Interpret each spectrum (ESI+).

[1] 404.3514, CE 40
60.082,13 "C3H10N+"
68.903,14
71.086,5 "C5H11+"
74.097,5 "C4H12N+"
81.071,6 "C6H9+"
84.081,10 "C5H10N+"
87.044,8 "C4H7O2+"
88.112,15 "C5H14N+"
99.044,5 "C5H7O2+"
102.128,100 "C6H16N+"
146.816,5
153.017,4
202.106,5
Identity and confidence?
Ion formula probably C26H46NO2+. The spectrum may be mixed. tR 67 s.

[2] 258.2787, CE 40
58.066,64 "C3H8N+"
58.069,10
62.061,6 "C2H8NO+"
96.899,6
100.112,6 "C6H14N+"
192.984,6
195.060,5
258.278,100 "C16H36NO+ precursor"
What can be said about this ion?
Ion formula probably C16H36NO+. tR 69 s.

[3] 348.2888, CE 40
51.031,19
58.066,25 "C3H8N+"
69.099,27
91.055,28 "C7H7+"
107.085,25 "C8H11+"
109.101,18 "C8H13+"
119.085,21 "C9H11+"
136.062,25
285.221,22 "C20H29O+"
303.231,100 "C20H31O2+"
Best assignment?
Ion formula probably C22H38NO2+. May be an in-source fragment. tR 67 s.

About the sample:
Organism or sample type: Mus musculus
Acquired on: Thermo Q Exactive Plus Orbitrap
Sample metadata: method: positive ion mode, reversed phase C18; time: 3 days post-surgery; genotype: Fgf21 floxed control (wild type); treatment: sham surgery (control); material: heart; timepoint: 3 Days
Data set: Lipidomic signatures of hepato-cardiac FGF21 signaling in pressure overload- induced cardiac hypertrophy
